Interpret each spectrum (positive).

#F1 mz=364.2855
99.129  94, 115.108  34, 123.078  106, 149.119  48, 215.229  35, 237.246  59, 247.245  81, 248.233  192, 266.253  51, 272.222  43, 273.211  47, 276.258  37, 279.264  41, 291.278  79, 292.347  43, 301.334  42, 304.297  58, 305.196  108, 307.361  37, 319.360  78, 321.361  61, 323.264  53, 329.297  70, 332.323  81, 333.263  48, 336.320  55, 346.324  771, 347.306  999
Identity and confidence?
Ion formula C22H38NO3+; adduct and structure open. This scan alone may not settle the call. Some main peaks are unassigned, so the spectrum may be mixed. RT = 695 s

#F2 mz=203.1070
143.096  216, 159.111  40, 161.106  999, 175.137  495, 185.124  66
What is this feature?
Ion formula probably C13H15O2+. This scan alone may not settle the call. Some main peaks are unassigned, so the spectrum may be mixed. RT = 693 s

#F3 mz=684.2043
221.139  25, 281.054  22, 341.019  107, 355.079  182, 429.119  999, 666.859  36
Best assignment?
Likely siloxane background ion. This scan alone may not settle the call. RT = 700 s

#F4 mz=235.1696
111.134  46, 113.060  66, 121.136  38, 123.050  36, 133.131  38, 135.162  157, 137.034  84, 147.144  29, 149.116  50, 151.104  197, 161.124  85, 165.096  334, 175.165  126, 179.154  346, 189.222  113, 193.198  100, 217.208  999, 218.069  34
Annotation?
Ion formula C15H23O2+; adduct and structure open. This scan alone may not settle the call. Some main peaks are unassigned, so the spectrum may be mixed. RT = 686 s

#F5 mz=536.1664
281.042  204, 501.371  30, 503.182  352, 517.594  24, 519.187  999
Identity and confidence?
Likely siloxane background ion. This scan alone may not settle the call. RT = 673 s

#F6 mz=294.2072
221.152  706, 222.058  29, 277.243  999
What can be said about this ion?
Ion formula probably C17H28NO3+. Some main peaks are unassigned, so the spectrum may be mixed. RT = 715 s

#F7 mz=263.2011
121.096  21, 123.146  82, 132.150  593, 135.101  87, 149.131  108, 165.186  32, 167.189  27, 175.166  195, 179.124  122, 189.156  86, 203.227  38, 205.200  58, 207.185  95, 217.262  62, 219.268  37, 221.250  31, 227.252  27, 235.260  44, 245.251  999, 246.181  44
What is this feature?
Ion formula probably C17H27O2+. This scan alone may not settle the call. Some main peaks are unassigned, so the spectrum may be mixed. RT = 675 s

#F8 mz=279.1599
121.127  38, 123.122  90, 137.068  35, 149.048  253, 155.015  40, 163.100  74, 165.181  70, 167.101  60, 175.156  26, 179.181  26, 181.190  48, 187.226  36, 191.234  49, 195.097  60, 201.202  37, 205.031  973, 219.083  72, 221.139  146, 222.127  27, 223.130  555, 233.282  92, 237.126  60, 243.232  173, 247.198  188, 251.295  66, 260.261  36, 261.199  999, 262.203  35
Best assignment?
Ion formula C16H23O4+; adduct and structure open. This scan alone may not settle the call. Some main peaks are unassigned, so the spectrum may be mixed. RT = 719 s

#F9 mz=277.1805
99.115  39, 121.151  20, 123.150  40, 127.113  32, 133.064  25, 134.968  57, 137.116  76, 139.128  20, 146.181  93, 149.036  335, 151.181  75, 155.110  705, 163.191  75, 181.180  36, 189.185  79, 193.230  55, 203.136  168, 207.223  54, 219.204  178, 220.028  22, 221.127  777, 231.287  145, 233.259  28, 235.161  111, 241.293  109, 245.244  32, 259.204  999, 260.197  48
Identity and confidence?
Ion formula C17H25O3+; adduct and structure open. This scan alone may not settle the call. Some main peaks are unassigned, so the spectrum may be mixed. RT = 684 s

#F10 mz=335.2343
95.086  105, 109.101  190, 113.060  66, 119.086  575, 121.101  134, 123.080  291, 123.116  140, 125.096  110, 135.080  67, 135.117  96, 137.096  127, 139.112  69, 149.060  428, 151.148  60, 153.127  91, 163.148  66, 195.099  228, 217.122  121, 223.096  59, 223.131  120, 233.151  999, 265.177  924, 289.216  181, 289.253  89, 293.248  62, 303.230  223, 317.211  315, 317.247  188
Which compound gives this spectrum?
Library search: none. No formula scored well. Low-mass fragments fit 163.148 C12H19+, 135.117 C10H15+, 121.101 C9H13+, 119.086 C9H11+, 109.101 C8H13+, 95.086 C7H11+. RT = 698 s

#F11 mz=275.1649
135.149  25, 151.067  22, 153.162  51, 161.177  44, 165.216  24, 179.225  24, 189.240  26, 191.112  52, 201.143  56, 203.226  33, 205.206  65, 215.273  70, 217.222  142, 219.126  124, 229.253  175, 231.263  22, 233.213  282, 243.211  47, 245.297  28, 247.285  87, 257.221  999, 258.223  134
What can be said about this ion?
Ion formula C17H23O3+; adduct and structure open. This scan alone may not settle the call. Some main peaks are unassigned, so the spectrum may be mixed. RT = 708 s

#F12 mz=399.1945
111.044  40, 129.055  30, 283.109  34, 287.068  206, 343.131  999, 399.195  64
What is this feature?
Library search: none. Tentative formulas, best first: C19H31N2O5S+ (score 0.18, explains 100%); C20H32O6P+ (score 0.13, explains 100%). Mass differences fit C4H8 to 343.131. RT = 715 s

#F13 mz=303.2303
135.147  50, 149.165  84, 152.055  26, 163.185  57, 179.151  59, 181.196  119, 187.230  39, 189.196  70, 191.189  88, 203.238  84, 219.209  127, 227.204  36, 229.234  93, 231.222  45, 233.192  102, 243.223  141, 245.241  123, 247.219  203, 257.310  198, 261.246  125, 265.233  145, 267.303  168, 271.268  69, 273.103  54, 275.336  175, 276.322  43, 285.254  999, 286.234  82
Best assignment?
Ion formula probably C18H32NaO2+. This ion alone may not settle the call. Some main peaks are unassigned, so the spectrum may be mixed. RT = 720 s

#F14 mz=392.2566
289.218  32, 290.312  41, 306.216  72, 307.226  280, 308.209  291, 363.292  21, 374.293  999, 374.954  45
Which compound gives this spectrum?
Ion formula probably C21H34N3O4+. This scan alone may not settle the call. Some main peaks are unassigned, so the spectrum may be mixed. RT = 724 s

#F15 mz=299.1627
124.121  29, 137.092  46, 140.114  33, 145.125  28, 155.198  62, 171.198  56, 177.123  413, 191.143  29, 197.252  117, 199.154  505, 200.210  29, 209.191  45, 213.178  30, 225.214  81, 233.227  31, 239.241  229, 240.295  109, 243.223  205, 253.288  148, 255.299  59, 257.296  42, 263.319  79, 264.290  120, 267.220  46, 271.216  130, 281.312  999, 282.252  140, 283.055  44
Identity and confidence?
Ion formula probably C17H24NaO3+. This ion alone may not settle the call. Some main peaks are unassigned, so the spectrum may be mixed. RT = 712 s

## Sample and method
Organism: Homo sapiens
MS platform: LTQ Orbitrap Velos
Time: 48 h
Method: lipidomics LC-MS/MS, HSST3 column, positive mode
Material: primary lung fibroblasts
Treatment: icMERS-CoV infection
Project: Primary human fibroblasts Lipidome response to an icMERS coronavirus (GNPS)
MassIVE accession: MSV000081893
